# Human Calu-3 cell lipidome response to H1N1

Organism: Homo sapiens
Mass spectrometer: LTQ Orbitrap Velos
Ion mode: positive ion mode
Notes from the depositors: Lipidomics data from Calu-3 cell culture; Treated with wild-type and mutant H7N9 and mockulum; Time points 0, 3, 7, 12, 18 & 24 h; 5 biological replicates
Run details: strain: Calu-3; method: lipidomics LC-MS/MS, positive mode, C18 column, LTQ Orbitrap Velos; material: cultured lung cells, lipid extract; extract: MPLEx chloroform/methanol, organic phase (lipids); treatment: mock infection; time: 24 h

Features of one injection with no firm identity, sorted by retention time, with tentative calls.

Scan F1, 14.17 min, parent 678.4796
# TOP (50-100%)
133.0860 [C6H13O3+]; 247.2055 [C17H27O+]; 291.2316 [C19H31O2+]
# HIGH (15-50%)
121.0648 [C8H9O+]; 165.0909 [C10H13O2+]; 177.1121 [C8H17O4+]
# MID (4-15%)
131.0703 [C6H11O3+]; 147.0804 [C10H11O+]; 149.0958 [C10H13O+]; 163.1114 [C11H15O+]; 184.0733; 191.1063 [C12H15O2+]; 193.1219 [C12H17O2+]; 209.1167 [C12H17O3+]; 273.2212 [C19H29O+]; 335.2570 [C21H35O3+]
# LOW (0-4%)
117.0913; 167.1058; 175.0962; 211.1323; 221.1380; 289.2519
Interpretation: [M+NH4]+ of C35H64O11; a weak lead is CCCCCCCCCc1ccc(OCCOCCOCCOCCOCCOCCOCCOCCOCCOCCO)cc1 or something close to it. (p = 0.53).
Structure candidates for C35H64O11 [M+NH4]+, most likely first: CCCCCCCCCc1ccc(OCCOCCOCCOCCOCCOCCOCCOCCOCCOCCO)cc1, p=0.27; CC(C)CC(C)CC(C)c1ccc(OCCOCCOCCOCCOCCOCCOCCOCCOCCOCCO)cc1, p=0.06; CCC(C)CCC(CC)c1ccc(OCCOCCOCCOCCOCCOCCOCCOCCOCCOCCO)cc1, p=0.06; CCCCCCC(C)(C)c1ccc(OCCOCCOCCOCCOCCOCCOCCOCCOCCOCCO)cc1, p=0.04; CC(C)CCCCCCc1ccc(OCCOCCOCCOCCOCCOCCOCCOCCOCCOCCO)cc1, p=0.03; not listed, p=0.54

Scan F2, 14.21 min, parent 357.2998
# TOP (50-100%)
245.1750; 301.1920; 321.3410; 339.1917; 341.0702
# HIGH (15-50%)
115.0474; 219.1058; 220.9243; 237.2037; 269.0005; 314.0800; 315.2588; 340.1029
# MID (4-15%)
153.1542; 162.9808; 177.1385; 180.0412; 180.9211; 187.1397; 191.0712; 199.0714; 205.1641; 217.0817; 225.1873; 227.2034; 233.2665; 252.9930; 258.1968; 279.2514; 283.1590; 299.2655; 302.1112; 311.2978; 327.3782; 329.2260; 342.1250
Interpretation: Ion formula probably C21H41O4+. Much of the strong signal is not assigned to this ion.

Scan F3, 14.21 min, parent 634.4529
# TOP (50-100%)
133.0860 [C6H13O3+]; 291.2317 [C19H31O2+]
# HIGH (15-50%)
121.0649 [C8H9O+]; 165.0909 [C10H13O2+]; 177.1121 [C8H17O4+]; 247.2055 [C17H27O+]
# MID (4-15%)
131.0702 [C6H11O3+]; 147.0805 [C10H11O+]; 149.0959 [C10H13O+]; 163.1114 [C11H15O+]; 191.1071 [C12H15O2+]; 209.1171 [C12H17O3+]; 273.2209 [C19H29O+]; 335.2581 [C21H35O3+]
# LOW (0-4%)
135.0813; 167.1067; 175.0973; 193.1215; 211.1315; 221.1376; 235.1324; 277.9350; 289.2538; 317.2459; 491.2824; 617.4247; 634.4578 [precursor]
Interpretation: [M+NH4]+ of C33H60O10; best candidate, uncertain: Nonoxynol-9, CCCCCCCCCc1ccc(OCCOCCOCCOCCOCCOCCOCCOCCOCCO)cc1. (p = 0.52).
Structure candidates for C33H60O10 [M+NH4]+, most likely first: Nonoxynol-9, CCCCCCCCCc1ccc(OCCOCCOCCOCCOCCOCCOCCOCCOCCO)cc1, p=0.52; CCC(C)CCC(CC)c1ccc(OCCOCCOCCOCCOCCOCCOCCOCCOCCO)cc1, p=0.07; CCC(C)CC(C)(CC)c1ccc(OCCOCCOCCOCCOCCOCCOCCOCCOCCO)cc1, p=0.06; CCCCCCC(C)(C)c1ccc(OCCOCCOCCOCCOCCOCCOCCOCCOCCO)cc1, p=0.05; not listed, p=0.30

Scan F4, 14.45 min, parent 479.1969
# TOP (50-100%)
117.0101; 127.0155 [C2H8O4P+]; 273.0287 [C7H15O7P2+]
# HIGH (15-50%)
147.0206 [C5H8O3P+]; 179.0467 [C6H12O4P+]; 209.0570 [C7H14O5P+]; 243.0180 [C6H13O6P2+]; 338.2773; 353.1876 [C19H30O4P+]; 479.1925 [precursor]
# MID (4-15%)
159.0208 [C6H8O3P+]; 165.0311 [C5H10O4P+]; 195.0416 [C6H12O5P+]; 206.9820 [C2H9O7P2+]; 211.0516 [C10H12O3P+]; 227.0676; 323.1773 [C18H28O3P+]
# LOW (0-4%)
147.0797; 188.9714; 215.0829; 267.1144; 297.1249; 337.2733
Interpretation: C21H37O8P2+; most likely C21H36O8P2 as [M+H]+. No structure assigned. (p = 0.81).
Structure candidates for C21H36O8P2 [M+H]+, most likely first: COP(=O)(OC)OCC1(CO)COP(Oc2ccc(C(C)(C)C)cc2C(C)(C)C)OC1 (in silico), p=0.13; not listed, p=0.87

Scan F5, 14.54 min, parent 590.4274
# TOP (50-100%)
133.0860; 291.2318 [C19H31O2+]
# HIGH (15-50%)
121.0649 [C8H9O+]; 165.0910 [C10H13O2+]; 177.1122; 247.2057 [C17H27O+]
# MID (4-15%)
131.0702 [C6H11O3+]; 147.0805 [C10H11O+]; 149.0957 [C10H13O+]; 191.1066 [C12H15O2+]; 209.1172 [C12H17O3+]; 273.2209 [C19H29O+]; 335.2577; 447.2582 [C22H39O9+]; 503.2101
# LOW (0-4%)
163.1117; 167.1060; 193.1224; 221.1389; 289.2539; 427.3069; 495.0946; 573.4060
Interpretation: [M+NH4]+ of C31H56O9; a weak lead is CCCCCCCCCc1ccc(OCCOCCOCCOCCOCCOCCOCCOCCO)cc1 or something close to it. (p = 0.52).
Structure candidates for C31H56O9 [M+NH4]+, most likely first: CCCCCCCCCc1ccc(OCCOCCOCCOCCOCCOCCOCCOCCO)cc1, p=0.32; CCCCCCC(C)(C)c1ccc(OCCOCCOCCOCCOCCOCCOCCOCCO)cc1, p=0.06; CCC(C)CCC(CC)c1ccc(OCCOCCOCCOCCOCCOCCOCCOCCO)cc1, p=0.04; CCCCC(CCCC)c1ccc(OCCOCCOCCOCCOCCOCCOCCOCCO)cc1, p=0.04; CCCCCC(C)(CC)c1ccc(OCCOCCOCCOCCOCCOCCOCCOCCO)cc1, p=0.03; not listed, p=0.51

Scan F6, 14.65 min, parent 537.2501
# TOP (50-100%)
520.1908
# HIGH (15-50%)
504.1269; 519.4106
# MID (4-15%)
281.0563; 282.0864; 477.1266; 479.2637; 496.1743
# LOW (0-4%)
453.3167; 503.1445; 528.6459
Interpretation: Likely siloxane background ion. A better scan would help confirm this. (p = 0.93)

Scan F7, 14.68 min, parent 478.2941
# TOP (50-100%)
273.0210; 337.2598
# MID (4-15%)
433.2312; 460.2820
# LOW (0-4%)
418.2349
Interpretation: Ion formula probably C23H45NO7P+. A better scan would help confirm this.

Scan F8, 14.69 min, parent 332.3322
# TOP (50-100%)
119.0859 [C9H11+]
# HIGH (15-50%)
212.2376 [C14H30N+]; 332.3319 [precursor]
# LOW (0-4%)
91.0546; 117.0703
Interpretation: Likely dodecyl-[(4-ethylphenyl)methyl]-dimethylazanium, CCCCCCCCCCCC[N+](C)(C)Cc1ccc(CC)cc1 or a close isomer (C23H42N, [M]+). (p = 0.72).
Structure candidates for C23H42N [M]+, most likely first: dodecyl-[(4-ethylphenyl)methyl]-dimethylazanium, CCCCCCCCCCCC[N+](C)(C)Cc1ccc(CC)cc1, p=0.72; not listed, p=0.28

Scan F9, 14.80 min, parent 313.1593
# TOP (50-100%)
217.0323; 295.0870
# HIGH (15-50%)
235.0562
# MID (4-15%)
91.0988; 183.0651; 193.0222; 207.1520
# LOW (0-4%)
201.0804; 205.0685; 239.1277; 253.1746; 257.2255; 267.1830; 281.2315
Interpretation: The ion is C23H21O+. A better scan would help confirm this. Much of the strong signal is not assigned to this ion.

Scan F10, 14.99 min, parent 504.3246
# TOP (50-100%)
375.1720 [C21H28O4P+]; 431.2348 [C25H36O4P+ (loss of C4H11N)]
# HIGH (15-50%)
104.1068; 108.0446; 445.2322; 487.2952 [C29H44O4P+ (loss of NH3)]
# MID (4-15%)
103.1179; 106.1181; 141.1433; 156.0343; 172.8557; 182.9559; 187.9062; 209.2606; 247.9888; 275.0309; 424.3572 [C29H46NO+ (loss of HPO3)]
# LOW (0-4%)
136.9678
Interpretation: Ion formula probably C29H47NO4P+. (p = 0.59)

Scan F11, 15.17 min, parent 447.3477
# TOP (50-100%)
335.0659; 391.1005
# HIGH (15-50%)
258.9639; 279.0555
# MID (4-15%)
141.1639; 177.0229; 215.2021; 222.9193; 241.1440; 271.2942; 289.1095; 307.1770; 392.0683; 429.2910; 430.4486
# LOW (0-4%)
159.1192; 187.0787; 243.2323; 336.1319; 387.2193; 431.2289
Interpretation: Ion formula probably C28H47O4+.

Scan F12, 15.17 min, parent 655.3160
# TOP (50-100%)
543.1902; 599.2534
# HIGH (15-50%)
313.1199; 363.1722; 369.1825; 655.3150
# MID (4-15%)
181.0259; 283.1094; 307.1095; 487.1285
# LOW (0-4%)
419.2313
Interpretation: Candidate ion formulas, none certain: C40H44N2NaO5+ 0.36. Precursor loses C4H8 to 599.2534.

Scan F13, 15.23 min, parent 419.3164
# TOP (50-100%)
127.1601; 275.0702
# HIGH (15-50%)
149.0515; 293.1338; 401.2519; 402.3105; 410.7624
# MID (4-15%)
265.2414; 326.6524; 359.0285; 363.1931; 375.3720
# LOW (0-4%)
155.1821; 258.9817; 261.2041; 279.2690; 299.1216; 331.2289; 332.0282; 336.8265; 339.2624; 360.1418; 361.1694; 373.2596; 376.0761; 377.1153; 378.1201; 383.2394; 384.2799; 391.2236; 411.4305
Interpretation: The ion is C26H43O4+. A better scan would help confirm this. Much of the strong signal is not assigned to this ion.

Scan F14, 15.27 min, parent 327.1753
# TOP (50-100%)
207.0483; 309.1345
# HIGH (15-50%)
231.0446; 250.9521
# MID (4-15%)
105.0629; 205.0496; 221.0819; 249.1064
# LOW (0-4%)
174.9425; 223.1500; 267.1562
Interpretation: The ion is C24H23O+. A better scan would help confirm this. Much of the strong signal is not assigned to this ion.

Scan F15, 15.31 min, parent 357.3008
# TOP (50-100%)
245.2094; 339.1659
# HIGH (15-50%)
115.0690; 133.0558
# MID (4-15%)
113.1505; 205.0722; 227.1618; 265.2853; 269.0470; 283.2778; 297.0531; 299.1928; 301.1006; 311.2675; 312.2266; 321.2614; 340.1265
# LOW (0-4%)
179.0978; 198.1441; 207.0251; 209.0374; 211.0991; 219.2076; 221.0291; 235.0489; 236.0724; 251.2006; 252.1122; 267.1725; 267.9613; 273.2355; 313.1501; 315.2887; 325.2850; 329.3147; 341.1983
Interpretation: Ion formula probably C21H41O4+. A better scan would help confirm this.
